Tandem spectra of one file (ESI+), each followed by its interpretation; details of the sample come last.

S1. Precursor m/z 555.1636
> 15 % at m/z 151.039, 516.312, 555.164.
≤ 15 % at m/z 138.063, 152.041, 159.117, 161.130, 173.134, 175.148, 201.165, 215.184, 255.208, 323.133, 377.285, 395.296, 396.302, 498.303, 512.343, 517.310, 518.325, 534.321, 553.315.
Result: Fragments with one fitting formula: 159.117 C12H15+. Retention 3.6 min.

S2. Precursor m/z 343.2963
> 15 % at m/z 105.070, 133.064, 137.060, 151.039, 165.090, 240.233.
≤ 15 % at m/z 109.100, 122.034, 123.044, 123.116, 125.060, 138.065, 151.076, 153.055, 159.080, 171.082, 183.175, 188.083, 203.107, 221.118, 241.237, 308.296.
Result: Ion formula probably C19H39N2O3+. A better scan would help confirm this. Retention 3.6 min.
Peak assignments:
  240.233: C15H30NO+
  183.175: C12H23O+
  165.090: C10H13O2+
  159.080: C11H11O+
  153.055: C8H9O3+
  137.060: C8H9O2+
  133.064: C9H9O+
  105.070: C8H9+

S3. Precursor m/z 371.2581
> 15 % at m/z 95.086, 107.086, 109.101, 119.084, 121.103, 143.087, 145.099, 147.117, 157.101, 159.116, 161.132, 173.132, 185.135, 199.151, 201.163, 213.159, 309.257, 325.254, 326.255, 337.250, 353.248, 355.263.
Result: Ion formula C24H35O3+; adduct and structure open. Retention 4.1 min.

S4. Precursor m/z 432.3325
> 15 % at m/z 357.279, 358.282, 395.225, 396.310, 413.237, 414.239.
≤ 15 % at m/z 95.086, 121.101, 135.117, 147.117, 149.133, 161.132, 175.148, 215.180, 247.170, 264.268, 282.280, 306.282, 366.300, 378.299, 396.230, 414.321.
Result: Neutral losses: 2 H2O to 396.310. Fragments with one fitting formula: 147.117 C11H15+, 135.117 C10H15+, 95.086 C7H11+. Retention 4.3 min.

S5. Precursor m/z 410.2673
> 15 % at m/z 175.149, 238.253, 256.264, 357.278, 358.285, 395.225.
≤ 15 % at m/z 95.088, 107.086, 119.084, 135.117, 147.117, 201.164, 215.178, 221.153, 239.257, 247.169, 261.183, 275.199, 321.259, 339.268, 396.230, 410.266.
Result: Fragments with one fitting formula: 147.117 C11H15+, 135.117 C10H15+. Retention 4.3 min.

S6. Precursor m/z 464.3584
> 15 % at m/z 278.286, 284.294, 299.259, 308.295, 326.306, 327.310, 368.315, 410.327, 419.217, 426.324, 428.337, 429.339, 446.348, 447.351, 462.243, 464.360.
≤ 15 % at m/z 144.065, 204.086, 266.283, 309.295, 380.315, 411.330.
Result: Ion C24H50NO7+, likely [M+H]+ of C24H49NO7; structure open. Retention 4.4 min.
Possible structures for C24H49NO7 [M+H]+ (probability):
  CCCCCCCCCCCCCCCC(O)C(N)C(O)C1OC(CO)C(O)C(O)C1O (0.31)
  CCCCCCCCCCCCCCCC(O)C(CO)NC(C=O)C(O)C(O)C(O)CO (in silico) (0.03)
  something else (0.66)
Peak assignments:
  464.360: precursor
  446.348: C24H48NO6+
  428.337: C24H46NO5+
  410.327: C24H44NO4+
  380.315: C23H42NO3+
  326.306: C20H40NO2+
  299.259: C18H35O3+
  284.294: C18H38NO+
  204.086: C8H14NO5+
  144.065: C6H10NO3+

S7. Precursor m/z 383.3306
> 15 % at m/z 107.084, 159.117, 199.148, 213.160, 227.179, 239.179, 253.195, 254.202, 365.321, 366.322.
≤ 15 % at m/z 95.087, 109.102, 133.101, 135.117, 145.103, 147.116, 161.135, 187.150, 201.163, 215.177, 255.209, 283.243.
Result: Ion C27H43O+, likely [M+H-2H2O]+ of C27H46O3; structure open. Class: Steroids and steroid derivatives. Retention 4.5 min.
Peak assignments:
  365.321: C27H41+
  283.243: C21H31+
  253.195: C19H25+
  239.179: C18H23+
  227.179: C17H23+
  199.148: C15H19+
  159.117: C12H15+
  147.116: C11H15+
  135.117: C10H15+
  133.101: C10H13+
  109.102: C8H13+

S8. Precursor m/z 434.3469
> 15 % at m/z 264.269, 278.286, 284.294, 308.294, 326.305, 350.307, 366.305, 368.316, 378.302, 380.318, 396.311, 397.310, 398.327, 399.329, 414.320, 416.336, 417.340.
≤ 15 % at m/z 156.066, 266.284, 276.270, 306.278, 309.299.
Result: Neutral losses: H2O to 416.336, 2 H2O to 398.327. Fragments with one fitting formula: 156.066 C7H10NO3+. Retention 4.5 min.

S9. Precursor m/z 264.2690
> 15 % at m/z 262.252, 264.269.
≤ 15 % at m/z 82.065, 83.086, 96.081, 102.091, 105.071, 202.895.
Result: Ion formula probably C18H34N+. Retention 4.5 min.
Peak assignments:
  264.269: precursor
  105.071: C8H9+
  96.081: C6H10N+
  83.086: C6H11+
  82.065: C5H8N+

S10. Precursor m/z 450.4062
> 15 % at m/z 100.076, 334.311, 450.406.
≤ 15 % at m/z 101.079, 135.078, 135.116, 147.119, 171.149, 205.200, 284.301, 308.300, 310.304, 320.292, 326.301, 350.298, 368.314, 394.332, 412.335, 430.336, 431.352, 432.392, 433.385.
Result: Formula candidates: C27H52N3O2+ (28% of fragment height). Fragments with one fitting formula: 171.149 C9H19N2O+, 100.076 C5H10NO+. Retention 4.6 min.

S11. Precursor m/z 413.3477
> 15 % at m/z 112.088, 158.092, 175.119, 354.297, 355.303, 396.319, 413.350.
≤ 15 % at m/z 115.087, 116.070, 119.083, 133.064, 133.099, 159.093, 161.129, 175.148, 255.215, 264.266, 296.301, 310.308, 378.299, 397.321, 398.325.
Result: Tentatively C16:0 N-Acyl Arginine, CCCCCCCCCCCCCCCC(=O)NC(CCCN=C(N)N)C(=O)O or a related isomer (C22H44N4O3, [M+H]+). Class: Carboxylic acids and derivatives. Retention 4.8 min.
Possible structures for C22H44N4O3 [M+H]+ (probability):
  C16:0 N-Acyl Arginine, CCCCCCCCCCCCCCCC(=O)NC(CCCN=C(N)N)C(=O)O (0.67)
  something else (0.33)
Peak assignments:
  413.350: precursor
  175.148: C13H19+
  175.119: C6H15N4O2+
  161.129: C7H17N2O2+
  158.092: C6H12N3O2+
  133.064: C9H9O+
  116.070: C5H10NO2+
  115.087: C5H11N2O+

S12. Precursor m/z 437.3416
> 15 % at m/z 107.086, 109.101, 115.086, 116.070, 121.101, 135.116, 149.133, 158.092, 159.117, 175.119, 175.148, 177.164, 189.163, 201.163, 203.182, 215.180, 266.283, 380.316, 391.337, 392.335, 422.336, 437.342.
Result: Ion formula C30H45O2+; adduct and structure open. Retention 5.0 min.

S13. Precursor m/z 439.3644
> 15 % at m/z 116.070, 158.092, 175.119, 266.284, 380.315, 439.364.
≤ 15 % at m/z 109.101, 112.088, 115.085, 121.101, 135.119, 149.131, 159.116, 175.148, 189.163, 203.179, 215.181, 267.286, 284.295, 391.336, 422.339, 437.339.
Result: Likely the lipid FA 18:1 amide of arginine (C24H46N4O3, [M+H]+). Retention 5.0 min.
Peak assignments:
  439.364: precursor
  422.339: C24H44N3O3+
  380.315: C23H42NO3+
  284.295: C18H38NO+
  266.284: C18H36N+
  203.179: C15H23+
  189.163: C14H21+
  175.148: C13H19+
  175.119: C6H15N4O2+
  159.116: C12H15+
  158.092: C6H12N3O2+
  121.101: C9H13+
  116.070: C5H10NO2+
  112.088: C5H10N3+
  109.101: C8H13+

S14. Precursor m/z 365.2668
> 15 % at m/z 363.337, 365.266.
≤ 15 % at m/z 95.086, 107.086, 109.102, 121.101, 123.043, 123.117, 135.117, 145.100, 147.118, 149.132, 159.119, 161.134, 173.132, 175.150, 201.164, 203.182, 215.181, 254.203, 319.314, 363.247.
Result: Fragments with one fitting formula: 173.132 C13H17+, 149.132 C11H17+, 135.117 C10H15+, 123.117 C9H15+, 109.102 C8H13+, 107.086 C8H11+, 95.086 C7H11+. Retention 5.4 min.

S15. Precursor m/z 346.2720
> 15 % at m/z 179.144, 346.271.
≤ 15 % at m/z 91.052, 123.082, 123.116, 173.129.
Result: Ion formula C20H37NNaO2+; adduct and structure open. This ion alone may not settle the call. Retention 5.6 min.

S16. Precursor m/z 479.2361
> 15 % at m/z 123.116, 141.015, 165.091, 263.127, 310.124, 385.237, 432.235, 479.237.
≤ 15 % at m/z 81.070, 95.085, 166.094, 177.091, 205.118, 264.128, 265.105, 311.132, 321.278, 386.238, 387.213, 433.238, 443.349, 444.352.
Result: Ion formula C22H36N2NaO8+; adduct and structure open. A better scan would help confirm this. Retention 5.8 min.

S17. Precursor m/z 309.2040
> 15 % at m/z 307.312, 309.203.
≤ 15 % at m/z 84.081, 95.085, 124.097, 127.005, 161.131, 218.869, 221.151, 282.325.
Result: Fragments with one fitting formula: 95.085 C7H11+, 84.081 C5H10N+. Retention 5.8 min.

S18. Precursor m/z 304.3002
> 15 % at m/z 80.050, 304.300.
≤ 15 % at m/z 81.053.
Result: [M]+ of C21H38N: Cetylpyridinium, CCCCCCCCCCCCCCCC[n+]1ccccc1, or an isomer much like it. Retention 5.8 min.
Possible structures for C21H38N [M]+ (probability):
  Cetylpyridinium, CCCCCCCCCCCCCCCC[n+]1ccccc1 (0.91)
  something else (0.09)
Peak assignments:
  304.300: precursor
  80.050: C5H6N+

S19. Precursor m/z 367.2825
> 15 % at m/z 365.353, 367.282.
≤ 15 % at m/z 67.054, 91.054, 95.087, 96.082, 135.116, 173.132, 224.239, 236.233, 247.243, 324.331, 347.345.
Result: Fragments with one fitting formula: 91.054 C7H7+. Retention 5.9 min.

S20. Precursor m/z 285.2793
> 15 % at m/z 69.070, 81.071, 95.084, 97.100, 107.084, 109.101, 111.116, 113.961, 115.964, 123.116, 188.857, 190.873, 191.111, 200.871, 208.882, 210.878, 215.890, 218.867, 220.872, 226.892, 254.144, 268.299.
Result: Ion formula probably C18H37O2+. Retention 5.9 min.

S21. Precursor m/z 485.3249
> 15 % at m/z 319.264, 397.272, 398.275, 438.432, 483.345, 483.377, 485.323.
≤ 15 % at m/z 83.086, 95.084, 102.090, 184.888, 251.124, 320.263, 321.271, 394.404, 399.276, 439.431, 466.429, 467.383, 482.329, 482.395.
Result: Ion formula probably C28H46NaO5+. A better scan would help confirm this. Retention 6.0 min.

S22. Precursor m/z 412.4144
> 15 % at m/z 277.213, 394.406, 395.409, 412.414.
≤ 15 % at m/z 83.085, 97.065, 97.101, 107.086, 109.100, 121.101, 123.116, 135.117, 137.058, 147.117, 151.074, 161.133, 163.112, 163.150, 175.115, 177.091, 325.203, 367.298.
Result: Fragments with one fitting formula: 163.112 C11H15O+, 147.117 C11H15+, 135.117 C10H15+, 121.101 C9H13+, 97.101 C7H13+, 97.065 C6H9O+. Retention 6.0 min.
